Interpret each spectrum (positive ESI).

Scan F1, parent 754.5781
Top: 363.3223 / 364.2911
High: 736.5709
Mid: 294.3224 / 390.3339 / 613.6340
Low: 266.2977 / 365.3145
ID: The ion is C43H81NO7P+. A better scan would help confirm this. It comes off at 22.6 min.

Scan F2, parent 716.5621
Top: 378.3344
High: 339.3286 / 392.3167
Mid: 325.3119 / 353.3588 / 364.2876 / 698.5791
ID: Ion formula probably C40H79NO7P+. A better scan would help confirm this. It comes off at 22.6 min.

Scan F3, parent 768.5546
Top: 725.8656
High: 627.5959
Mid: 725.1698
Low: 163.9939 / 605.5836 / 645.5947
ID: The ion is C41H80NNaO8P+. A better scan would help confirm this. Some main peaks are unassigned, so the spectrum may be mixed. It comes off at 22.6 min.

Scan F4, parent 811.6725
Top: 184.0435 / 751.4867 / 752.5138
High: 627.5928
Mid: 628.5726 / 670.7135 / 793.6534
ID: Ion formula probably C47H92N2O6P+. A better scan would help confirm this. Some main peaks are unassigned, so the spectrum may be mixed. It comes off at 22.7 min.

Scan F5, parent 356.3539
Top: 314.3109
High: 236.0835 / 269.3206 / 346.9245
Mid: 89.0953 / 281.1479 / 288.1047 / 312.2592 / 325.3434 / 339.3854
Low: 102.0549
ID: The ion is C22H46NO2+. It comes off at 22.7 min.

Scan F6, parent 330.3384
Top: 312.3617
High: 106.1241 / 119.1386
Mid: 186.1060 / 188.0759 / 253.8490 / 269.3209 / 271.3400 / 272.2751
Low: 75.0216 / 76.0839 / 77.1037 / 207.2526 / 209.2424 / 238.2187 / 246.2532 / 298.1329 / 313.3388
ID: Ion formula probably C20H44NO2+. Some main peaks are unassigned, so the spectrum may be mixed. It comes off at 22.7 min.

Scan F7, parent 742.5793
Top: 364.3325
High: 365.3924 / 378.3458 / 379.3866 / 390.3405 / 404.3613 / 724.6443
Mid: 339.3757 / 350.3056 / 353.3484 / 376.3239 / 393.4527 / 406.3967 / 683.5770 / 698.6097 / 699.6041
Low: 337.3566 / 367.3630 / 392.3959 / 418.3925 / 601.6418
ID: Ion formula probably C42H81NO7P+. A better scan would help confirm this. It comes off at 22.8 min.

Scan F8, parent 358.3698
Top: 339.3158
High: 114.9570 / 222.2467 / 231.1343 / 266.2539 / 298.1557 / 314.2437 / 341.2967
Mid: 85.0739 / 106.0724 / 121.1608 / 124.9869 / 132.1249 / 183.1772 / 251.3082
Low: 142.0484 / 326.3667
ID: Ion formula probably C22H48NO2+. It comes off at 22.8 min.

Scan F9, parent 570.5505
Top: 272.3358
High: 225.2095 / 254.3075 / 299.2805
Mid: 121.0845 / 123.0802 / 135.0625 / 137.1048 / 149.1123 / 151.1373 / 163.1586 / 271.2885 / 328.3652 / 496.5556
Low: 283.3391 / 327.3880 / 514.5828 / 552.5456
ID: Ion formula probably C35H72NO4+. A better scan would help confirm this. Some main peaks are unassigned, so the spectrum may be mixed. It comes off at 22.9 min.

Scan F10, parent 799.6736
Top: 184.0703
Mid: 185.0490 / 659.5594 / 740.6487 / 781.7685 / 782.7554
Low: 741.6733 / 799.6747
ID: The ion is C46H92N2O6P+. A better scan would help confirm this. It comes off at 22.9 min.

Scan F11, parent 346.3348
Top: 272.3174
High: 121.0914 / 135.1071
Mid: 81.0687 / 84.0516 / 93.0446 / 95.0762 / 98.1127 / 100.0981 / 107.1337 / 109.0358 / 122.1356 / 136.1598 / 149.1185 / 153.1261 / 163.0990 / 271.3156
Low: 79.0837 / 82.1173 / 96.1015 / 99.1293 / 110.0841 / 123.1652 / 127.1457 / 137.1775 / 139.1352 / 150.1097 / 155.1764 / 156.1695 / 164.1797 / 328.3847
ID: Unassigned. It comes off at 22.9 min.

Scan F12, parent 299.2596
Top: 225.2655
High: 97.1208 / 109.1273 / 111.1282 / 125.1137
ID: Ion C18H35O3+, likely [M+H]+ of C18H34O3; structure open. Some main peaks are unassigned, so the spectrum may be mixed. It comes off at 22.9 min.

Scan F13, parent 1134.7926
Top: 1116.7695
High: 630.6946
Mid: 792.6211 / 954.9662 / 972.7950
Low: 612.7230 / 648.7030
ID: Ion formula probably C60H112NO18+. It comes off at 22.9 min.

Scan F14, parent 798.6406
Top: 184.0520 [C12H8O2+•] / 657.5760 / 738.5893
High: 737.6549 / 739.5928
Mid: 532.3922
Low: 504.4124 / 755.6182
ID: Ion formula probably C46H89NO7P+. A better scan would help confirm this. Confidence 0.72. It comes off at 23.0 min.

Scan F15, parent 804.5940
Top: 420.3627 [C23H51NO3P+]
High: 184.0763 [C12H10NO+] / 385.3281 / 760.6319
Mid: 185.1069 / 420.9785 / 761.6252 / 786.6267
Low: 322.4011 / 662.6662 / 663.6416 / 680.7702
ID: The ion is C47H83NO7P+. A better scan would help confirm this. Confidence 0.97. It comes off at 23.0 min.

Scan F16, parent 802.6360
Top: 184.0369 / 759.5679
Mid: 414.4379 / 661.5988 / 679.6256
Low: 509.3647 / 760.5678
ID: Ion formula probably C45H89NO8P+. A better scan would help confirm this. It comes off at 23.0 min.

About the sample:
Organism or sample type: Homo sapiens
Instrument: LTQ Orbitrap Velos
Material: cells
Time: 48 h
Strain: HEK293T
Title: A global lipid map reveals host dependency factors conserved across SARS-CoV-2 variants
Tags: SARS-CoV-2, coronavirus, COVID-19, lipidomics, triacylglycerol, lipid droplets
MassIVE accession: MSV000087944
